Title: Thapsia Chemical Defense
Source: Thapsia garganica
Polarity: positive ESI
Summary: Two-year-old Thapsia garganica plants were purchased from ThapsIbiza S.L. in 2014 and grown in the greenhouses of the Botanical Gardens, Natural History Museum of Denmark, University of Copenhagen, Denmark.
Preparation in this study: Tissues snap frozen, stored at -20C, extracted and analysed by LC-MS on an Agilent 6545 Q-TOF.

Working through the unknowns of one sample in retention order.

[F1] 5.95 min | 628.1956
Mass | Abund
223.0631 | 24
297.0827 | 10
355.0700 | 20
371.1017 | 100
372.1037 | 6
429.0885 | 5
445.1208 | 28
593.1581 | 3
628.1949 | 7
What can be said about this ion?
Likely siloxane background ion. (p = 0.95)

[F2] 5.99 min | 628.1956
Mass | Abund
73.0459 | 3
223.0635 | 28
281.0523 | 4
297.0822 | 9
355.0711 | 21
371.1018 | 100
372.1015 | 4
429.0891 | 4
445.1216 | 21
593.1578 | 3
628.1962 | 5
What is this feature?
Likely siloxane background ion. (p = 0.95)

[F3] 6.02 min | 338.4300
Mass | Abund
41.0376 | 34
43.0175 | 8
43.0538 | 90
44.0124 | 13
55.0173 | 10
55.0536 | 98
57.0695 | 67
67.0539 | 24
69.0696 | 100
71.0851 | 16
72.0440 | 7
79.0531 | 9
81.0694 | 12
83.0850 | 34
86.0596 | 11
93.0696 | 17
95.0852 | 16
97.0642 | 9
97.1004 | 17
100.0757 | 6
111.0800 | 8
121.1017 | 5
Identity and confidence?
Fragments with one fitting formula: 121.1017 C9H13+, 97.1004 C7H13+, 95.0852 C7H11+, 93.0696 C7H9+, 86.0596 C4H8NO+, 83.0850 C6H11+, 81.0694 C6H9+, 72.0440 C3H6NO+, 71.0851 C5H11+, 69.0696 C5H9+, 67.0539 C5H7+, 57.0695 C4H9+, 55.0536 C4H7+, 55.0173 C3H3O+, 43.0538 C3H7+, 43.0175 C2H3O+, 41.0376 C3H5+.

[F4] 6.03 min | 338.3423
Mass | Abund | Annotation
55.0540 | 23 | C4H7+
57.0697 | 94 | C4H9+
69.0696 | 74 | C5H9+
71.0856 | 47 | C5H11+
81.0701 | 38 | C6H9+
83.0856 | 100 | C6H11+
85.1010 | 27 | C6H13+
95.0853 | 49 | C7H11+
97.0649 | 29 | C6H9O+
97.1012 | 78 | C7H13+
100.0756 | 38 | C5H10NO+
107.0857 | 30 | C8H11+
109.1012 | 36 | C8H13+
111.1171 | 39 | C8H15+
114.0910 | 38 | C6H12NO+
121.1006 | 23 | C9H13+
125.0960 | 22 | C8H13O+
135.1171 | 32 | C10H15+
139.1119 | 21 | C9H15O+ (C13H29N lost)
149.1325 | 28 | C11H17+ (C11H27NO lost)
303.3045 | 19 | C22H39+ (H2O + NH3 lost)
338.3419 | 31 | precursor
What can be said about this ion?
Likely formula C22H43NO ([M+H]+, ion C22H44NO+). Class: Fatty Acyls. (p = 0.93)

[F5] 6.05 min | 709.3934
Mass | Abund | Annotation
189.0146 | 4 | 
204.0397 | 23 | 
248.0298 | 100 | 
249.0356 | 13 | 
269.2101 | 4 | C16H29O3+
325.2380 | 14 | C19H33O4+
347.2186 | 10 | 
385.1629 | 41 | 
419.0946 | 4 | 
513.2460 | 5 | 
572.2595 | 41 | 
709.3915 | 5 | precursor
What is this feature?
Tentative composition C39H58NaO10+. (p = 0.51)

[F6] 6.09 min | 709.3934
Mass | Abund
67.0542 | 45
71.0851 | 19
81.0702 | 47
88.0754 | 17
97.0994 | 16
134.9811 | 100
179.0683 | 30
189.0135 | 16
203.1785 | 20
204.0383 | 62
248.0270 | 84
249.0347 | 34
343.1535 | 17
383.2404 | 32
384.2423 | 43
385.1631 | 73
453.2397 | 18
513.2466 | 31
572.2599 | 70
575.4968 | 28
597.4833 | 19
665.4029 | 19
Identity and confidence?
Mass differences fit CO2 to 665.4029. Fragments with one fitting formula: 88.0754 C4H10NO+, 81.0702 C6H9+, 71.0851 C5H11+, 67.0542 C5H7+.

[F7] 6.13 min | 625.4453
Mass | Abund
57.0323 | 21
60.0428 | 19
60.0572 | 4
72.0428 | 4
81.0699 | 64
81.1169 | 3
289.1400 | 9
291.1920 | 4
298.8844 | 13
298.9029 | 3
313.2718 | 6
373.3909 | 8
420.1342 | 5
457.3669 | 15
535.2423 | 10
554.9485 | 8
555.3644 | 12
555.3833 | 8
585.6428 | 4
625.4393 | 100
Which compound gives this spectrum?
Fragments with one fitting formula: 81.0699 C6H9+, 57.0323 C3H5O+.

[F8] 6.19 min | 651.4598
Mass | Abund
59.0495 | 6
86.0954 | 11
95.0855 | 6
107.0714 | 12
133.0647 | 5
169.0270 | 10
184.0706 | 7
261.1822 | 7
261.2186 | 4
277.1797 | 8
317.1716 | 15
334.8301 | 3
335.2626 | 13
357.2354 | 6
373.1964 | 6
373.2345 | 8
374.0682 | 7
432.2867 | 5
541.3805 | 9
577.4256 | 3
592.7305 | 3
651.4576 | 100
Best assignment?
Fragments with one fitting formula: 95.0855 C7H11+, 86.0954 C5H12N+, 59.0495 C3H7O+.

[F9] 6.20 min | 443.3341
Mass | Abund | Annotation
119.0849 | 24 | C9H11+
168.9417 | 1 | 
261.1293 | 5 | C10H22NaO6+ (C13H26 lost)
274.1249 | 6 | 
279.1724 | 10 | 
279.2061 | 1 | 
279.2408 | 1 | 
443.3315 | 100 | precursor
Best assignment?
Tentative composition C23H48NaO6+. This scan alone may not settle the call. (p = 0.76).
Possible structures for C23H48O6 [M+Na]+ (probability): 2-[2-[2-[2-(2-tridecoxyethoxy)ethoxy]ethoxy]ethoxy]ethanol, CCCCCCCCCCCCCOCCOCCOCCOCCOCCO, p=0.20; CC(C)CCCCCCCCCCOCCOCCOCCOCCOCCO, p=0.03; other, p=0.77

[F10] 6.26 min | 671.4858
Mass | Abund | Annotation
44.0562 | 4 | 
60.0433 | 6 | 
81.0692 | 4 | C6H9+
95.0838 | 3 | 
109.0993 | 4 | 
135.1137 | 6 | 
137.1322 | 6 | C10H17+
148.1214 | 4 | 
251.1248 | 4 | C12H20NaO4+
277.1377 | 3 | 
317.2027 | 6 | 
335.2181 | 54 | C18H32NaO4+
337.2740 | 9 | C21H37O3+
375.0822 | 4 | 
389.2269 | 3 | C21H34NaO5+
391.2419 | 12 | C21H36NaO5+
457.2027 | 6 | 
472.3575 | 6 | 
531.3656 | 8 | 
543.3688 | 4 | 
561.3740 | 10 | 
671.4855 | 100 | precursor
Best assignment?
Tentative composition C39H68NaO7+. This scan alone may not settle the call. (p = 0.70).
Possible structures for C39H68O7 [M+Na]+ (probability): Uvaricin, CCCCCCCCCCC(OC(C)=O)C1CCC(C2CCC(C(O)CCCCCCCCCCCCC3=CC(C)OC3=O)O2)O1, p=0.16; CCCCCCCCCCCCC(OC(C)=O)C1CCC(C(CCCCCCCCCCCCC2=CC(C)OC2=O)OC(C)=O)O1, p=0.03; CCCCCCCCCCC(OC(C)=O)C1CCC(C2CCC(C(O)CCCCCCCCCCCCC3C=C(C)OC3=O)O2)O1, p=0.03; other, p=0.78

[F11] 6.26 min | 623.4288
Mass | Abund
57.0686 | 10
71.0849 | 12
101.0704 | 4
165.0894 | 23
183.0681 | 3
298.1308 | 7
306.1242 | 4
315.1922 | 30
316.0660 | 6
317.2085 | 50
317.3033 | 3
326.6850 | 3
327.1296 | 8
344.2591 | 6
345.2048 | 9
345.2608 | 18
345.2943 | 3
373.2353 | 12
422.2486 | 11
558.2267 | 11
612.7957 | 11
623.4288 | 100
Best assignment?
Fragments with one fitting formula: 101.0704 C4H9N2O+, 71.0849 C5H11+, 57.0686 C4H9+.

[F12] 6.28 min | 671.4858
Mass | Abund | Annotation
71.0861 | 9 | C5H11+
139.1107 | 3 | C9H15O+
226.1598 | 2 | 
251.1250 | 2 | C12H20NaO4+
255.0359 | 2 | 
309.1638 | 7 | 
326.2418 | 2 | 
333.2012 | 3 | C18H30NaO4+
335.2210 | 30 | C20H31O4+
335.3928 | 1 | 
335.9123 | 2 | 
337.2709 | 1 | 
391.2434 | 13 | C21H36NaO5+
531.3681 | 7 | 
531.7174 | 2 | 
532.3670 | 2 | 
545.3824 | 2 | 
603.4899 | 4 | 
611.4197 | 4 | 
623.4011 | 7 | 
623.4450 | 2 | 
671.4862 | 100 | precursor
What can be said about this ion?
Tentative composition C39H68NaO7+. This scan alone may not settle the call. (p = 0.71).
Possible structures for C39H68O7 [M+Na]+ (probability): Uvaricin, CCCCCCCCCCC(OC(C)=O)C1CCC(C2CCC(C(O)CCCCCCCCCCCCC3=CC(C)OC3=O)O2)O1, p=0.16; CCCCCCCCCCCCC(OC(C)=O)C1CCC(C(CCCCCCCCCCCCC2=CC(C)OC2=O)OC(C)=O)O1, p=0.03; CCCCCCCCCCC(OC(C)=O)C1CCC(C2CCC(C(O)CCCCCCCCCCCCC3C=C(C)OC3=O)O2)O1, p=0.03; other, p=0.78

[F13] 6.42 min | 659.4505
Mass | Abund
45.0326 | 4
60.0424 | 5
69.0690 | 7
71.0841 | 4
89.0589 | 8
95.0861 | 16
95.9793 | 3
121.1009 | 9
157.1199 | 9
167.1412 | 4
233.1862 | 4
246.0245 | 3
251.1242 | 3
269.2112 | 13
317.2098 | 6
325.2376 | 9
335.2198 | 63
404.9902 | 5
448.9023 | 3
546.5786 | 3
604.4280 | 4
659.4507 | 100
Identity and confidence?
Fragments with one fitting formula: 121.1009 C9H13+, 95.0861 C7H11+, 89.0589 C4H9O2+, 71.0841 C5H11+, 69.0690 C5H9+, 45.0326 C2H5O+.

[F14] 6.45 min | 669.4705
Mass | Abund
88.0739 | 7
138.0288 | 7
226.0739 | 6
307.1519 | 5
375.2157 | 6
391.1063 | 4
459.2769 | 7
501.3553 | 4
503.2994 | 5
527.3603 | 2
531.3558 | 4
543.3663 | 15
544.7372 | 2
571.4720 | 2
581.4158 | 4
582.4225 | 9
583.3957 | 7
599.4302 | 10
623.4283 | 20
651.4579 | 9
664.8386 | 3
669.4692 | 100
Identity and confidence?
Mass differences fit H2O to 651.4579, C2H6O to 623.4283. Fragments with one fitting formula: 138.0288 C5H4N3O2+.

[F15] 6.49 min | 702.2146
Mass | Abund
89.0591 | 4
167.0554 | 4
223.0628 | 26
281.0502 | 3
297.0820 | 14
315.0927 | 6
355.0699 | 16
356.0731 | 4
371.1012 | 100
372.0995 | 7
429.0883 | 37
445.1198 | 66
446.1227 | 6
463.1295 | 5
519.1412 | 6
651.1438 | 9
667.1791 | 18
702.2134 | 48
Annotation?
Likely siloxane background ion. This scan alone may not settle the call. (p = 0.93)
